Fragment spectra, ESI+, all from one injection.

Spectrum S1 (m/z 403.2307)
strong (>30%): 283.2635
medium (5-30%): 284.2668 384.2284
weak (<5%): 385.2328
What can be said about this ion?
Tentative composition C20H35O8+. A better scan would help confirm this. (p = 0.70). Retention time: 31.2 min.

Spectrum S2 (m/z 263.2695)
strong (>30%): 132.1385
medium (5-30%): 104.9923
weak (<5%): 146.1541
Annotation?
Tentative composition C14H35N2O2+. (p = 0.74). Retention time: 31.4 min.
Fragment ions: 132.1385 = C7H18NO+

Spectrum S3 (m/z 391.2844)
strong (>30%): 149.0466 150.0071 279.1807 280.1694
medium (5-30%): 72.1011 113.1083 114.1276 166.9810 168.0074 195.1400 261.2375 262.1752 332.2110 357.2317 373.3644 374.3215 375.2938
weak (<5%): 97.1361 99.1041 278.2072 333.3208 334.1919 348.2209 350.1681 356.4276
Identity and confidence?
Tentative composition C24H39O4+. A better scan would help confirm this. Some main peaks are unassigned, so the spectrum may be mixed. Retention time: 31.2 min.

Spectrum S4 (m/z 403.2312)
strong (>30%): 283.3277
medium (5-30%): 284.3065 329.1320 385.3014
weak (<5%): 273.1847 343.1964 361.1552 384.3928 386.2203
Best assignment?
Tentative composition C20H35O8+. A better scan would help confirm this. Some main peaks are unassigned, so the spectrum may be mixed. Retention time: 31.1 min.

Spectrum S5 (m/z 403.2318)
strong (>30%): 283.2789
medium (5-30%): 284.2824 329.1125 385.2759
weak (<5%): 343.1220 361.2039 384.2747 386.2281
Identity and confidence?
Tentative composition C20H35O8+. A better scan would help confirm this. Some main peaks are unassigned, so the spectrum may be mixed. Retention time: 30.9 min.

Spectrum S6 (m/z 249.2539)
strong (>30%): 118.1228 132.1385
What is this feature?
Low-mass fragments fit 132.1385 C7H18NO+, 118.1228 C6H16NO+. Retention time: 30.9 min.

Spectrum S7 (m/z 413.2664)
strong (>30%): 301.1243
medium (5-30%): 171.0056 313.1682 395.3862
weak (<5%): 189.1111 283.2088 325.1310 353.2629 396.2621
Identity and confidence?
Tentative composition C24H38NaO4+. A better scan would help confirm this. Retention time: 31.4 min.

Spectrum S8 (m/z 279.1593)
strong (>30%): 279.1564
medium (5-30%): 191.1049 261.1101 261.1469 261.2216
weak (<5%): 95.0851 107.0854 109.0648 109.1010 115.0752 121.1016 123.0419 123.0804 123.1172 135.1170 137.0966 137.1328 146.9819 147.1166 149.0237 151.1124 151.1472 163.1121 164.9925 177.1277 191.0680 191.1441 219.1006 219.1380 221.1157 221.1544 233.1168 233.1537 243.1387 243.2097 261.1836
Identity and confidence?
C16H23O4+; most likely C16H22O4 as [M+H]+. No structure assigned. A better scan would help confirm this. (p = 0.86). Retention time: 31.0 min.
Chance of each structure for C16H22O4 [M+H]+: Dibutyl phthalate, CCCCOC(=O)c1ccccc1C(=O)OCCCC 0.10; Octyl hydrogen phthalate, CCCCCCCCOC(=O)c1ccccc1C(=O)O 0.03; Diisobutyl phthalate, CC(C)COC(=O)c1ccccc1C(=O)OCC(C)C 0.03; not listed 0.84
Fragment ions: 95.0851 = C7H11+; 107.0854 = C8H11+; 109.0648 = C7H9O+; 109.1010 = C8H13+; 115.0752 = C6H11O2+; 121.1016 = C9H13+; 123.0804 = C8H11O+; 123.1172 = C9H15+; 135.1170 = C10H15+; 137.0966 = C9H13O+; 137.1328 = C10H17+; 147.1166 = C11H15+; 149.0237 = C8H5O3+; 151.1124 = C10H15O+; 163.1121 = C11H15O+; 177.1277 = C12H17O+; 191.1441 = C13H19O+ (C3H4O3 lost); 219.1380 = C14H19O2+ (C2H4O2 lost); 221.1544 = C14H21O2+ (C2H2O2 lost); 233.1168 = C14H17O3+ (C2H6O lost); 233.1537 = C15H21O2+ (CH2O2 lost); 243.1387 = C16H19O2+ (2 H2O lost); 279.1564 = C16H23O4+ (precursor)

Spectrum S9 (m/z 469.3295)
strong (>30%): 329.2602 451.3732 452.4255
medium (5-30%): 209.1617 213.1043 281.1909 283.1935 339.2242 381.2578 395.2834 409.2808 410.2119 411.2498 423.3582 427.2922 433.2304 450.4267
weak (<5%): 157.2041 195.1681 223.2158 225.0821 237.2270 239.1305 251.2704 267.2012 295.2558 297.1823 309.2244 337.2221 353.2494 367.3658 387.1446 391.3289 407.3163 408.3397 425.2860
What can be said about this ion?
Tentative composition C28H46NaO4+. Another ion of the same compound would help confirm this. Retention time: 30.9 min.

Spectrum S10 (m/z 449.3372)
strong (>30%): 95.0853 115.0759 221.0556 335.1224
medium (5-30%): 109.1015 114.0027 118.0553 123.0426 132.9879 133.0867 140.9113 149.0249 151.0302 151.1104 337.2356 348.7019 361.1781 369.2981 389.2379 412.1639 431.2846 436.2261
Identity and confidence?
Tentative composition C26H45N2O4+. Retention time: 31.3 min.

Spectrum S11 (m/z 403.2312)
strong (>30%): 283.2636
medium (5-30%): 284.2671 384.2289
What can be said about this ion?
Tentative composition C20H35O8+. A better scan would help confirm this. (p = 0.69). Retention time: 31.1 min.

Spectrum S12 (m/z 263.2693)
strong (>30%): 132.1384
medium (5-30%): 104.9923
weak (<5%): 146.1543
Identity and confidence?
Tentative composition C14H35N2O2+. (p = 0.74). Retention time: 31.1 min.
Fragment ions: 132.1384 = C7H18NO+

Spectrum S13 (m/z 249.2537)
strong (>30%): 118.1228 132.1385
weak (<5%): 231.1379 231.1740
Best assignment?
Low-mass fragments fit 132.1385 C7H18NO+, 118.1228 C6H16NO+. Retention time: 31.2 min.

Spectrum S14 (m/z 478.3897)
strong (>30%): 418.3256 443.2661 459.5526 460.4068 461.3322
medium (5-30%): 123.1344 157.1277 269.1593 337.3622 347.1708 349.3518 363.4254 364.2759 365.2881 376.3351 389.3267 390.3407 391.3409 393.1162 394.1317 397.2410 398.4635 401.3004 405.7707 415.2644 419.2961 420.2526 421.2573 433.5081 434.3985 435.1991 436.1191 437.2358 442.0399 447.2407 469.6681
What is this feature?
Tentative composition C29H52NO4+. A better scan would help confirm this. Some main peaks are unassigned, so the spectrum may be mixed. Retention time: 30.8 min.

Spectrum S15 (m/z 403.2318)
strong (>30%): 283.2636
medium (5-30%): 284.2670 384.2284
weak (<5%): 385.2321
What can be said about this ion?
Tentative composition C20H35O8+. (p = 0.54). Retention time: 30.9 min.

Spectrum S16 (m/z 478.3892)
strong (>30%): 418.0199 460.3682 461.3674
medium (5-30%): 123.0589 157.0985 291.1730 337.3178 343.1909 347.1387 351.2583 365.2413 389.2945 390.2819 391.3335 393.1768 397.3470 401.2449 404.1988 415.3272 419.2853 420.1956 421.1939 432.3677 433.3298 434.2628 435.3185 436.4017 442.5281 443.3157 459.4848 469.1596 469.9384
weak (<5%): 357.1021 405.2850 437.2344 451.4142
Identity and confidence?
Tentative composition C29H52NO4+. Retention time: 31.1 min.

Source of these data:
Source: Homo sapiens
MS platform: LTQ Velos ETD
Study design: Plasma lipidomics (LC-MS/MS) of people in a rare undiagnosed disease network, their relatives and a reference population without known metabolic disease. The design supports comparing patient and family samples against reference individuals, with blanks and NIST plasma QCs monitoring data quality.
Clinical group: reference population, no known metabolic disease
Method: LC-MS/MS lipidomics positive mode
Material: blood plasma
Title: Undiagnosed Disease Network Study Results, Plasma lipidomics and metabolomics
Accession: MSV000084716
